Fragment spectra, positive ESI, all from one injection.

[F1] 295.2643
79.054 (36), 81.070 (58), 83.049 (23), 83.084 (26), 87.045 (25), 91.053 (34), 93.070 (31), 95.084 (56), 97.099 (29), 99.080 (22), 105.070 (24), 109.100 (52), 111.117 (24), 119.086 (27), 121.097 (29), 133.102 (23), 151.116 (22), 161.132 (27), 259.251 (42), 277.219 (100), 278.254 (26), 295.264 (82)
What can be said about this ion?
Tentative composition C19H35O2+. Eluted at 4.7 min.

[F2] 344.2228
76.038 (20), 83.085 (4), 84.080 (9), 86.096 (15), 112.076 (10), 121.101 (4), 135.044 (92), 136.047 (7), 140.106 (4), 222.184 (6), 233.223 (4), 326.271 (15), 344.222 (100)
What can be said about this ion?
C21H30NO3+; most likely C21H29NO3 as [M+H]+. No structure assigned. Class: Benzodioxoles. A better scan would help confirm this. Eluted at 4.8 min.
Peaks:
  83.085 = C6H11+
  86.096 = C5H12N+
  112.076 = C6H10NO+
  121.101 = C9H13+
  135.044 = C8H7O2+
  140.106 = C8H14NO+
  222.184 = C14H24NO+
  344.222 = precursor
Ranked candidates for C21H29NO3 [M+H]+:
  Piperolein B, O=C(CCCCCCC=Cc1ccc2c(c1)OCO2)N1CCCCC1, p=0.30
  none of these, p=0.70

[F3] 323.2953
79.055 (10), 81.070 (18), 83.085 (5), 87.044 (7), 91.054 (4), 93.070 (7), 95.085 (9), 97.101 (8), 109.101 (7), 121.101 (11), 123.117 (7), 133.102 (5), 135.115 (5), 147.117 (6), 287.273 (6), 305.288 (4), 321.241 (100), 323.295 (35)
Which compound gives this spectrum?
Ion formula C21H39O2+; adduct and structure open. A better scan would help confirm this. Eluted at 5.2 min.

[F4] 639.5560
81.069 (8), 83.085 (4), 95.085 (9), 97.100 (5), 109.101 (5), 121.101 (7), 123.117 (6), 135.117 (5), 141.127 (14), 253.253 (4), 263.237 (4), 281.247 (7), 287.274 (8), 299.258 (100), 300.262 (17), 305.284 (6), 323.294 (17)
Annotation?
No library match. Tentative formulas, best first: C39H75O6+ (score 0.74, explains 90%). If right, neutral C39H74O6, [M+H]+. Under C39H75O6+: assigned ions: 323.294 C21H39O2+, 305.284 C21H37O+, 299.258 C18H35O3+, 287.274 C21H35+, 281.247 C18H33O2+, 263.237 C18H31O+, 253.253 C17H33O+, 141.127 C9H17O+, 135.117 C10H15+, 123.117 C9H15+, 121.101 C9H13+, 109.101 C8H13+, 97.100 C7H13+, 95.085 C7H11+, 83.085 C6H11+, 81.069 C6H9+. Eluted at 5.2 min.

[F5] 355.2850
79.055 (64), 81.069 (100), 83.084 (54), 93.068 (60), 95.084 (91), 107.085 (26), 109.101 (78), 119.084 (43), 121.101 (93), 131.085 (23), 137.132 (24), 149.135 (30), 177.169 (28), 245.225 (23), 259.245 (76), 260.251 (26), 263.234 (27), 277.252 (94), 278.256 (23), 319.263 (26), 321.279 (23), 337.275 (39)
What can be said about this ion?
Ion formula C21H39O4+; adduct and structure open. Eluted at 5.3 min.

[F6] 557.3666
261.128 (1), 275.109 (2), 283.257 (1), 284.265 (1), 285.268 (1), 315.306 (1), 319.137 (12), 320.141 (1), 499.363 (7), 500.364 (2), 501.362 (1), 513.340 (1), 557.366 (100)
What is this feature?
Likely CCCCCCCCCCCCCCCC(=O)OCCOCCOCCOCCOCCOCC(=O)O or a close isomer (C28H54O9, [M+Na]+). Class: Carboxylic acids and derivatives. Eluted at 5.9 min.
Peaks:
  275.109 = C10H20NaO7+
  557.366 = precursor
Ranked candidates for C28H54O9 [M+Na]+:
  CCCCCCCCCCCCCCCC(=O)OCCOCCOCCOCCOCCOCC(=O)O, p=0.73
  none of these, p=0.27

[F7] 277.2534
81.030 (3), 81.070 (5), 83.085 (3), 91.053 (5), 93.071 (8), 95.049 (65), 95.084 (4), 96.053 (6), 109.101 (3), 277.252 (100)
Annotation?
Tentative composition C19H33O+. Another ion of the same compound would help confirm this. Eluted at 5.9 min.
Peaks:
  81.070 = C6H9+
  83.085 = C6H11+
  93.071 = C7H9+
  95.049 = C6H7O+
  109.101 = C8H13+
  277.252 = precursor

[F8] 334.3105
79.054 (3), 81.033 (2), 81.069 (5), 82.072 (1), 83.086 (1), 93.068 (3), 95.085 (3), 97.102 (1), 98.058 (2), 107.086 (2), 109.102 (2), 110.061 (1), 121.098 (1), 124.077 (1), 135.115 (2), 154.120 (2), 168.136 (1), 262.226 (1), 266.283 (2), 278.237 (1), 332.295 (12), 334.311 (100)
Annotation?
Ion formula C22H40NO+; adduct and structure open. Eluted at 6.6 min.

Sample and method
Species: Homo sapiens
Mass spectrometer: maXis
Method: maXis QTOF LC-MS
Project: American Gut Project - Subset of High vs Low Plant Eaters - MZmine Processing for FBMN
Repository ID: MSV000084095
